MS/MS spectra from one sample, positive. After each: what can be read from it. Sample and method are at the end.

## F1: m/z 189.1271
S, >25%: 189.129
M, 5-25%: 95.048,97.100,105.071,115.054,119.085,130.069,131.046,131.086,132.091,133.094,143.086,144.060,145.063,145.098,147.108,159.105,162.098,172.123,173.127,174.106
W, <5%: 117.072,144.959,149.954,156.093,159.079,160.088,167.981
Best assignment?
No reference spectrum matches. Formula: undetermined. Neutral losses: C2H6O to 143.086. Fragments with one fitting formula: 143.086 C11H11+, 131.086 C10H11+, 119.085 C9H11+, 115.054 C9H7+. Elutes at 2.0 min.

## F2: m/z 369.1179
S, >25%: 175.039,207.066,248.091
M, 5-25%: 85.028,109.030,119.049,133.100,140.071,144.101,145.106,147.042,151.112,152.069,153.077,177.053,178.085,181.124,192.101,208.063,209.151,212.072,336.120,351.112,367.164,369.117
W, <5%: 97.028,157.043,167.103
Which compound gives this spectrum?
C17H21O9+; most likely C17H20O9 as [M+H]+. No structure assigned. Elutes at 2.1 min.

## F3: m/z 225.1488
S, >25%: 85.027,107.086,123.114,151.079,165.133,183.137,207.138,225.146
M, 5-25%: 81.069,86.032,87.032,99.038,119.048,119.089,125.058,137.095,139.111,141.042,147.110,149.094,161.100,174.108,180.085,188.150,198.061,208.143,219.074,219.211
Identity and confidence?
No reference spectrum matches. Formula: undetermined. Neutral losses: H2O to 207.138, C2H2O to 183.137. Elutes at 2.1 min.

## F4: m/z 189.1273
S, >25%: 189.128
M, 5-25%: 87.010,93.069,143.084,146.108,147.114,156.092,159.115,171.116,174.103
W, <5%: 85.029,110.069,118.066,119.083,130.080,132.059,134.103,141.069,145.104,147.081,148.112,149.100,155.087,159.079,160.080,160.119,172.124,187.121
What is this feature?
Best ion formula, uncertain: C13H17O+. Elutes at 2.1 min.

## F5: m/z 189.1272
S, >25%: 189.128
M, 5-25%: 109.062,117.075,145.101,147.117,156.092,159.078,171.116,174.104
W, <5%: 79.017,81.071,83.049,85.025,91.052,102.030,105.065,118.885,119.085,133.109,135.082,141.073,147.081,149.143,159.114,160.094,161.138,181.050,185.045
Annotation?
Best ion formula, uncertain: C13H17O+. Elutes at 2.1 min.
Possible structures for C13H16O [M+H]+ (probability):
  2-methyl-3-prop-2-enyl-1,6,7,7a-tetrahydroinden-5-one, C=CCC1=C(C)CC2CCC(=O)C=C12 0.09
  3-methyl-7-oxatricyclo[6.5.0.02,6]trideca-1(8),10,12-triene, CC1CCC2OC3=C(C=CC=CC3)C12 0.07
  8-ethylidene-7-methylbicyclo[4.3.1]deca-2,4-dien-10-one, CC=C1CC2C=CC=CC(C2=O)C1C 0.04
  none of these 0.80
Assigned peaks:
  79.017 C5H3O+
  83.049 C5H7O+
  119.085 C9H11+ (C4H6O lost)
  145.101 C11H13+ (C2H4O lost)
  147.081 C10H11O+ (C3H6 lost)
  147.117 C11H15+ (C2H2O lost)
  156.092 C12H12+•
  171.116 C13H15+ (H2O lost)
  174.104 C12H14O+•
  189.128 C13H17O+ (precursor)

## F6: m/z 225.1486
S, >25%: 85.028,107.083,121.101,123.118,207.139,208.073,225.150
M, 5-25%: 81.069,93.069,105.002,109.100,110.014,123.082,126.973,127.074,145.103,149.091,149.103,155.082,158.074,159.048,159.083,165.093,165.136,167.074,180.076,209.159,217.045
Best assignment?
C13H21O3+; most likely C13H20O3 as [M+H]+. No structure assigned. Elutes at 2.1 min.

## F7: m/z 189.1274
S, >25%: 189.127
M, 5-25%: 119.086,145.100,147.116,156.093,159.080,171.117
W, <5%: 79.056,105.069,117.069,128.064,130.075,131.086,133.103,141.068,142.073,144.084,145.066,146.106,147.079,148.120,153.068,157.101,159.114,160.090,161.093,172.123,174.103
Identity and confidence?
C13H17O+; most likely C13H16O as [M+H]+. No structure assigned. Elutes at 2.2 min.
Assigned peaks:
  105.069 C8H9+ (C5H8O lost)
  117.069 C9H9+ (C4H8O lost)
  119.086 C9H11+ (C4H6O lost)
  131.086 C10H11+ (C3H6O lost)
  145.100 C11H13+ (C2H4O lost)
  147.079 C10H11O+ (C3H6 lost)
  147.116 C11H15+ (C2H2O lost)
  156.093 C12H12+•
  157.101 C12H13+ (CH4O lost)
  159.080 C11H11O+ (C2H6 lost)
  171.117 C13H15+ (H2O lost)
  189.127 C13H17O+ (precursor)

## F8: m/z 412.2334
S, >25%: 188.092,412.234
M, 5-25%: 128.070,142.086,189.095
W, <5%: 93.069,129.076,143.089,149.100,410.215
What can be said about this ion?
Best ion formula, uncertain: C21H34NO7+. A better scan would help confirm this. Elutes at 2.2 min.
Possible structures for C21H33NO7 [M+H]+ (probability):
  C=C(CC(=O)OCCCCCCCC)C(=O)OC(C)C(=O)N1CCCC1C(=O)O 0.10
  C=C(CC(=O)OCCCCCCCC)C(=O)OC(C)C(=O)OC(=O)C1CCCN1 0.03
  none of these 0.87
Assigned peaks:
  128.070 C6H10NO2+
  142.086 C7H12NO2+
  188.092 C8H14NO4+
  412.234 C21H34NO7+ (precursor)

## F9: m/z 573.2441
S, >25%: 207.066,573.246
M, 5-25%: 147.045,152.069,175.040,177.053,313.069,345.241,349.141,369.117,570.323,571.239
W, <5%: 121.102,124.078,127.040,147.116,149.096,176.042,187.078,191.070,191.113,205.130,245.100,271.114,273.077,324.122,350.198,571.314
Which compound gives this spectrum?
Best ion formula, uncertain: C29H37N2O10+. A better scan would help confirm this. Elutes at 2.2 min.
Assigned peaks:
  121.102 C9H13+
  147.045 C9H7O2+
  147.116 C11H15+
  149.096 C10H13O+
  191.070 C11H11O3+
  207.066 C11H11O4+
  271.114 C8H19N2O8+
  324.122 C19H18NO4+
  345.241 C22H33O3+
  350.198 C22H26N2O2+•
  369.117 C17H21O9+
  573.246 C29H37N2O10+ (precursor)

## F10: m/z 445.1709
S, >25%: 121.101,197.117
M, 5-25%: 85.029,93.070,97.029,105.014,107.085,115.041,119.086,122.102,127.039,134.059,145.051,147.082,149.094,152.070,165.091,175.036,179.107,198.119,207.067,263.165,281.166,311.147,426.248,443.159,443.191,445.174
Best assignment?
Best ion formula, uncertain: C20H29O11+. Elutes at 2.2 min.
Assigned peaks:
  93.070 C7H9+
  97.029 C5H5O2+
  107.085 C8H11+
  121.101 C9H13+
  127.039 C6H7O3+
  165.091 C10H13O2+
  179.107 C11H15O2+
  197.117 C11H17O3+
  445.174 C20H29O11+ (precursor)

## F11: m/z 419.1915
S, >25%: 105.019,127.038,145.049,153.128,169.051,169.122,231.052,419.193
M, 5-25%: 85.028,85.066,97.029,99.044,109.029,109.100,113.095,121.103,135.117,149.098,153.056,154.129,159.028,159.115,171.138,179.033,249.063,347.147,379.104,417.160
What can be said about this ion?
C19H31O10+; most likely C19H30O10 as [M+H]+. No structure assigned. A better scan would help confirm this. Elutes at 2.2 min.
Assigned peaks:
  85.028 C4H5O2+
  97.029 C5H5O2+
  99.044 C5H7O2+
  109.100 C8H13+
  113.095 C7H13O+
  127.038 C6H7O3+
  135.117 C10H15+
  145.049 C6H9O4+
  153.128 C10H17O+
  159.028 C6H7O5+
  169.122 C10H17O2+
  171.138 C10H19O2+
  179.033 C9H7O4+
  347.147 C19H23O6+ (H8O4 lost)
  419.193 C19H31O10+ (precursor)

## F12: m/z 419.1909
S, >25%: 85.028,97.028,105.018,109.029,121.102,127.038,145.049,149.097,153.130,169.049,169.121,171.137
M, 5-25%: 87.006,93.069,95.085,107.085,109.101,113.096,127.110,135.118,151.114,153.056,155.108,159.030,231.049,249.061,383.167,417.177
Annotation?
C19H31O10+; most likely C19H30O10 as [M+H]+. No structure assigned. Elutes at 2.2 min.
Assigned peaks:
  85.028 C4H5O2+
  93.069 C7H9+
  95.085 C7H11+
  97.028 C5H5O2+
  105.018 C3H5O4+
  107.085 C8H11+
  109.029 C6H5O2+
  109.101 C8H13+
  113.096 C7H13O+
  127.038 C6H7O3+
  145.049 C6H9O4+
  149.097 C10H13O+
  169.049 C8H9O4+
  169.121 C10H17O2+
  231.049 C9H11O7+
  249.061 C9H13O8+

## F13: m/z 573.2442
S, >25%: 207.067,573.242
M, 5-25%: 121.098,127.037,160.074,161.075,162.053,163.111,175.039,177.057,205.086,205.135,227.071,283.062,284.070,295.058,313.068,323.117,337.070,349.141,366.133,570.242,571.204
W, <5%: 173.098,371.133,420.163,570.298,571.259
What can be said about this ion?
Best ion formula, uncertain: C29H37N2O10+. A better scan would help confirm this. Elutes at 2.2 min.
Assigned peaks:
  121.098 C4H13N2O2+
  163.111 C11H15O+
  175.039 C10H7O3+
  177.057 C13H7N+•
  205.086 C12H13O3+
  207.067 C14H9NO+•
  284.070 C19H10NO2+
  337.070 C19H13O6+
  366.133 C21H20NO5+
  371.133 C17H23O9+
  573.242 C29H37N2O10+ (precursor)

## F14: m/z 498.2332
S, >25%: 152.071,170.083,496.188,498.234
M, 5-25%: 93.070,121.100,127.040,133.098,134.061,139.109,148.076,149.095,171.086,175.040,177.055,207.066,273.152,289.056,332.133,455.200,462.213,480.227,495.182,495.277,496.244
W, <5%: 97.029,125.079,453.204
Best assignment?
Best ion formula, uncertain: C24H36NO10+. A better scan would help confirm this. Elutes at 2.3 min.

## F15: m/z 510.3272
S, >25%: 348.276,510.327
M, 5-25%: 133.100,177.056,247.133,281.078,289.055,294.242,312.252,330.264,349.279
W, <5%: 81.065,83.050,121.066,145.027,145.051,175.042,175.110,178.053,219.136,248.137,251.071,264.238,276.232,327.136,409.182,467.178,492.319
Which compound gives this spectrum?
Best ion formula, uncertain: C24H48NO10+. Elutes at 2.3 min.

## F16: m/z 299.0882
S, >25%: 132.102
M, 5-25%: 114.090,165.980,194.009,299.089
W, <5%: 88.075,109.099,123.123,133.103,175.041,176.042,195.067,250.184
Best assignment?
Best ion formula, uncertain: C15H16NaO5+. A better scan would help confirm this. Some main peaks are unassigned, so the spectrum may be mixed. Elutes at 2.3 min.

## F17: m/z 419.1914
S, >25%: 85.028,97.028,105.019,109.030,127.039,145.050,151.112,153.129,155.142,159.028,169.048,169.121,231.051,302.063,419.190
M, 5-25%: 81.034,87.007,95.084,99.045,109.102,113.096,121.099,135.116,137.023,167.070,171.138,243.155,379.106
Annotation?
C19H31O10+; most likely C19H30O10 as [M+H]+. No structure assigned. Elutes at 2.3 min.
Assigned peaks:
  81.034 C5H5O+
  85.028 C4H5O2+
  87.007 C3H3O3+
  95.084 C7H11+
  97.028 C5H5O2+
  105.019 C3H5O4+
  109.102 C8H13+
  113.096 C7H13O+
  127.039 C6H7O3+
  135.116 C10H15+
  137.023 C7H5O3+
  151.112 C10H15O+
  159.028 C6H7O5+
  167.070 C9H11O3+
  169.121 C10H17O2+
  171.138 C10H19O2+
  302.063 C12H14O9+•
  419.190 C19H31O10+ (precursor)

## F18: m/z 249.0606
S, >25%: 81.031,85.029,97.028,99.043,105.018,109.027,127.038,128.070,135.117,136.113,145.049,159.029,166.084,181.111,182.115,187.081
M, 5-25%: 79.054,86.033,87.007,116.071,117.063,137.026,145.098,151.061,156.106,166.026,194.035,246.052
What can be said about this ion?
Best ion formula, uncertain: C9H13O8+. Elutes at 2.3 min.

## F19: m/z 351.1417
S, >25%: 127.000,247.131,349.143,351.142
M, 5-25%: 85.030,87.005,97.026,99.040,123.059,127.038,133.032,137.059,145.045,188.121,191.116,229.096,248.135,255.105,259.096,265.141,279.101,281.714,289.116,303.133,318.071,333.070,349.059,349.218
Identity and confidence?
C16H24NaO7+; most likely C16H24O7 as [M+Na]+. No structure assigned. Elutes at 2.3 min.
Assigned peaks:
  87.005 CH4NaO3+
  97.026 C3H6NaO2+
  127.000 C3H4NaO4+
  127.038 C6H7O3+
  137.059 C8H9O2+
  247.131 C13H20NaO3+
  259.096 C15H15O4+ (CH9NaO3 lost)
  265.141 C13H22NaO4+ (C3H2O3 lost)
  351.142 C16H24NaO7+ (precursor)

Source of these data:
Species: Citrus sinensis
Instrument: maXis 4G
Preparation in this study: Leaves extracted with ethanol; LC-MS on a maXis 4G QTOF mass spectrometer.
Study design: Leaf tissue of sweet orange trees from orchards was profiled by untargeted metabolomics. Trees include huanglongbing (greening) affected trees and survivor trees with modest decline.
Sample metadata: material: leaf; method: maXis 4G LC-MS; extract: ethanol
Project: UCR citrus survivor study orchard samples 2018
